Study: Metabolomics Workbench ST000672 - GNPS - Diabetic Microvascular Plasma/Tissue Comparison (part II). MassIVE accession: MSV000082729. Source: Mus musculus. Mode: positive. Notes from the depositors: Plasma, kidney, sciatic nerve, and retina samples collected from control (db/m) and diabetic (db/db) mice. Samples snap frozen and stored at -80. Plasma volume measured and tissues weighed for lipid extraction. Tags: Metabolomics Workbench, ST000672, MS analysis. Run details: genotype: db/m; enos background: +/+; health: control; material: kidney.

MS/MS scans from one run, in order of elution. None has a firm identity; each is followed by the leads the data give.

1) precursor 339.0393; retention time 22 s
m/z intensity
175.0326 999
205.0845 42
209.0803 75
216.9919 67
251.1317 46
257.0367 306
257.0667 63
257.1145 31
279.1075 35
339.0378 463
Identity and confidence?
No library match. Tentative formulas, best first: C10H16N2O7PS+ (69% of fragment height).

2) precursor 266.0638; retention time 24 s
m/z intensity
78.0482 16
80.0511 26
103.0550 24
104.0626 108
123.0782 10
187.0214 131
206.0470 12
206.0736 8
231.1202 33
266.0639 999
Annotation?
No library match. Tentative formulas, best first: C13H13FNO2S+ (74% of fragment height).

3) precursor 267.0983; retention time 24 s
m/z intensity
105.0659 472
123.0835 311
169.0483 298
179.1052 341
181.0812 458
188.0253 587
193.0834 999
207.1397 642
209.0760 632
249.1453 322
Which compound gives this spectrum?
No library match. No formula scored well.

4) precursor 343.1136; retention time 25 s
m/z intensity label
123.0426 11
153.0302 35 C9H6NaO+
180.0539 26
212.0364 13
213.0533 116
253.0867 23 C16H13O3+ loss of CH7NaO3
255.1108 28
261.1058 61
269.0779 19
343.1140 999 C17H20NaO6+ (precursor)
Identity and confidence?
Ion formula probably C17H20NaO6+. A better scan would help confirm this.

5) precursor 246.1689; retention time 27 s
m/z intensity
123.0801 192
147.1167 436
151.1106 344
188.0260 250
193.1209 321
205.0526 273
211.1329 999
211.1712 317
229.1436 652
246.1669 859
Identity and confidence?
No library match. Tentative formulas, best first: C12H24NO4+ (61% of fragment height). Assuming C12H24NO4+: peaks explained: 229.1436 C12H21O4+, 211.1329 C12H19O3+, 193.1209 C12H17O2+, 151.1106 C10H15O+, 147.1167 C11H15+, 123.0801 C8H11O+. Losses from the precursor: NH3 to 229.1436, H2O + NH3 to 211.1329.

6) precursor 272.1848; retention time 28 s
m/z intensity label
109.1015 101 C8H13+
137.0971 84 C9H13O+
151.1488 80 C11H19+
191.1800 97
195.1375 579 C12H19O2+ loss of C2H7NO2
219.1384 90 C14H19O2+ loss of 2 H2O + NH3
237.1840 218
255.1591 999 C14H23O4+ loss of NH3
255.1937 233
272.1857 387 C14H26NO4+ (precursor)
Which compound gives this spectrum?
Ion formula probably C14H26NO4+.

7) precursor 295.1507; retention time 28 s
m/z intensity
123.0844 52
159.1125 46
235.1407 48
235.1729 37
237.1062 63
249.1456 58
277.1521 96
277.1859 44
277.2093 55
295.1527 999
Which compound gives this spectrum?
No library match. No formula scored well. Losses from the precursor: CH2O2 to 249.1456.

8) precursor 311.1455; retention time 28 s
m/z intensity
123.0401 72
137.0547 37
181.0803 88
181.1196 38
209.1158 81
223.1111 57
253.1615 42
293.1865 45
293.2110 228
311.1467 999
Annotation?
Ion formula probably C14H24NaO6+. This spectrum alone may not be enough to confirm it.

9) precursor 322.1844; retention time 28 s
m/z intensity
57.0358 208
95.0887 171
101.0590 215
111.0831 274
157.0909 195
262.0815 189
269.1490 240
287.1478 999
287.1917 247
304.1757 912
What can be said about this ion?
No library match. Tentative formulas, best first: C14H28NO7+ (47% of fragment height). Top candidate: [M+H]+ of C14H27NO7. Assuming C14H28NO7+: fragments: 304.1757 C14H26NO6+, 287.1478 C14H23O6+, 101.0590 C5H9O2+. Losses from the precursor: H2O to 304.1757, H2O + NH3 to 287.1478.

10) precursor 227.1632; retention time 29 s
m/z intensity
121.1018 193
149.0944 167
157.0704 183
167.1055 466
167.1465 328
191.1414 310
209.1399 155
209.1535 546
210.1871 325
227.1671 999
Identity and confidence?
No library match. No formula scored well. Losses from the precursor: H2O to 209.1535. By mass alone: 121.1018 C9H13+.

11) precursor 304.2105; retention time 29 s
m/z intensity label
113.0601 756 C6H9O2+
123.0798 347 C8H11O+
151.1103 421 C10H15O+
169.1221 596 C10H17O2+
211.1309 494 C12H19O3+ loss of C3H11NO2
213.1155 355
251.1657 467 C15H23O3+ loss of 2 H2O + NH3
269.1745 999 C15H25O4+ loss of H2O + NH3
286.1910 412
287.1838 945 C15H27O5+ loss of NH3
Identity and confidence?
Ion formula probably C15H30NO5+.

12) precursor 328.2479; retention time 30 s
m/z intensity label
88.1137 182
100.1129 124 C6H14N+
230.0617 88
268.0801 137
275.1986 289 C18H27O2+ loss of 2 H2O + NH3
293.2104 999 C18H29O3+ loss of H2O + NH3
311.1790 180
311.1922 94
311.2175 197
328.2481 411 C18H34NO4+ (precursor)
Identity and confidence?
Ion formula probably C18H34NO4+.

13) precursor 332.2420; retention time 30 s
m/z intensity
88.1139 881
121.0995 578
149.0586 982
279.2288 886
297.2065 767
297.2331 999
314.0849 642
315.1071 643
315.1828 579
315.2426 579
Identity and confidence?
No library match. No formula scored well. Losses from the precursor: H2O + NH3 to 297.2065.

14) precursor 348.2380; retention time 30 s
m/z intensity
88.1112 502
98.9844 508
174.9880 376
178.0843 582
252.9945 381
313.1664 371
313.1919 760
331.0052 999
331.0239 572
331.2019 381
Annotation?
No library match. No formula scored well. By mass alone: 88.1112 C5H14N+.

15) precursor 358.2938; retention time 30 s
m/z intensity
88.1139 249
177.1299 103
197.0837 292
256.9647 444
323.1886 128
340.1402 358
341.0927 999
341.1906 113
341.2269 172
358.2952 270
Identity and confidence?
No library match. No formula scored well.

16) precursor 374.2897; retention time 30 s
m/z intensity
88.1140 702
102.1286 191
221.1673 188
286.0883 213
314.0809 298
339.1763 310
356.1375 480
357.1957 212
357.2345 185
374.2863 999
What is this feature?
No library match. No formula scored well. By mass alone: 102.1286 C6H16N+.

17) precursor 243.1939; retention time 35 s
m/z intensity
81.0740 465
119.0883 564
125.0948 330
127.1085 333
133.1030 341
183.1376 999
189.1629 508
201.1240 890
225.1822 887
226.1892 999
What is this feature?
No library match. No formula scored well. Losses from the precursor: 3 H2O to 189.1629.

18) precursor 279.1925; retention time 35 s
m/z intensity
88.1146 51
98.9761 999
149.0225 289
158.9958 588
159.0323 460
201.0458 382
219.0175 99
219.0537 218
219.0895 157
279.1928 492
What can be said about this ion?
Ion formula probably C15H28NaO3+. This ion alone may not settle the call. Much of the strong signal is not assigned to this ion.

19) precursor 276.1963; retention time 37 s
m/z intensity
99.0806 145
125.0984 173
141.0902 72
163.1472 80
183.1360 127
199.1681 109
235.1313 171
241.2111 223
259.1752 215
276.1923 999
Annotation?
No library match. No formula scored well.

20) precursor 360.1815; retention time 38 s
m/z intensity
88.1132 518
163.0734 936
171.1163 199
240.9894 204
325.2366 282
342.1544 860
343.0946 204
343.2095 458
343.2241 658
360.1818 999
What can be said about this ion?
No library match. No formula scored well. By mass alone: 88.1132 C5H14N+.

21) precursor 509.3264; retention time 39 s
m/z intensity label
86.0982 17
88.1129 18 C5H14N+
124.9993 32
184.0726 442
376.2584 54 C19H39NO4P+
405.1781 18
410.2182 105
449.2971 28
491.1832 29
509.3304 999 C24H50N2O7P+ (precursor)
Identity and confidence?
Ion formula probably C24H50N2O7P+. A better scan would help confirm this.

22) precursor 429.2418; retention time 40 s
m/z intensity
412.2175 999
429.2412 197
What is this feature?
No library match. No formula scored well. Losses from the precursor: NH3 to 412.2175.

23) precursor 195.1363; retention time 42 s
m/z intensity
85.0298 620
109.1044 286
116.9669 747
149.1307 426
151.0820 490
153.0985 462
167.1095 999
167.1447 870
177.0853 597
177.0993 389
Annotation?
Ion formula C12H19O2+; adduct and structure open. Possibly formed in the source.

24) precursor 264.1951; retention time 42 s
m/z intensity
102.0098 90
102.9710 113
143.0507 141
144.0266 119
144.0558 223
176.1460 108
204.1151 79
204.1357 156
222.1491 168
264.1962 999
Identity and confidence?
Ion formula probably C16H26NO2+. A better scan would help confirm this.

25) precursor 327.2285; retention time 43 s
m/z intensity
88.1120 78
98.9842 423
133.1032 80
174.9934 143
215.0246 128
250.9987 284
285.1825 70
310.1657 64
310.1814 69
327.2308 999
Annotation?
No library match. No formula scored well. Losses from the precursor: C3H6 to 285.1825. By mass alone: 88.1120 C5H14N+.

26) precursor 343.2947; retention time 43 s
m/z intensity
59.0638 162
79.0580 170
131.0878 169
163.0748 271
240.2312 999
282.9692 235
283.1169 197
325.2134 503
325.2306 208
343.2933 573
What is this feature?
Ion formula probably C19H39N2O3+.

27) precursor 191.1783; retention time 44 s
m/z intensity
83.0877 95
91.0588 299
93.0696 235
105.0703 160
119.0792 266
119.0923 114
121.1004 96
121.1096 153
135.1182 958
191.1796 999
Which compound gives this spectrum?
Ion formula C14H23+; adduct and structure open. A better scan would help confirm this.

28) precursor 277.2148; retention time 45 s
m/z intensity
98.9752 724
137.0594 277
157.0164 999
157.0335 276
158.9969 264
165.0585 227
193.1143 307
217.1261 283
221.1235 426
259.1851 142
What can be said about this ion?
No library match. No formula scored well.

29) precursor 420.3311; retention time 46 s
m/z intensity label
100.1111 77
119.0833 70
121.1017 79 C9H13+
133.0867 66
135.1172 243 C10H15+
191.1809 164 C14H23+
195.1226 488 C8H19O5+
313.0002 73
360.1146 79
420.3321 999 C22H46NO6+ (precursor)
What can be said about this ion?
Likely formula C22H42O6 ([M+NH4]+, ion C22H46NO6+).

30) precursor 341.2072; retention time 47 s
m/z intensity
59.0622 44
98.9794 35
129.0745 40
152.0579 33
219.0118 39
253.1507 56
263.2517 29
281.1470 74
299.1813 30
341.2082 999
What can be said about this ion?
Ion formula probably C20H30NaO3+. This ion alone may not settle the call.

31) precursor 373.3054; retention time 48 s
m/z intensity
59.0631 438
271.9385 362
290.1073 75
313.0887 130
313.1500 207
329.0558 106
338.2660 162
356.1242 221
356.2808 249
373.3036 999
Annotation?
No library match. No formula scored well. Losses from the precursor: NH3 to 356.2808.

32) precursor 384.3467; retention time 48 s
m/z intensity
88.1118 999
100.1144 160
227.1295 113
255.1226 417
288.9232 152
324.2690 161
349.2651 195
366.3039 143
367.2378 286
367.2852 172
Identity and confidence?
Ion formula probably C23H46NO3+. A better scan would help confirm this.

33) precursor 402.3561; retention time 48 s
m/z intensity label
88.1124 999 C5H14N+
100.1118 135 C6H14N+
102.1262 117 C6H16N+
282.1774 138
367.2452 284
367.2865 126
384.3122 129
385.2285 404
385.2895 129
402.3589 668 C23H48NO4+ (precursor)
What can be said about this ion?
Ion formula probably C23H48NO4+. This ion alone may not settle the call.

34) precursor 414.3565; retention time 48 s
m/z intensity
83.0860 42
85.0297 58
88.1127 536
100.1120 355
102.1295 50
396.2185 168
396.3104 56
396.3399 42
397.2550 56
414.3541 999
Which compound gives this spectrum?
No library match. No formula scored well. By mass alone: 100.1120 C6H14N+, 88.1127 C5H14N+, 85.0297 C4H5O2+, 83.0860 C6H11+.
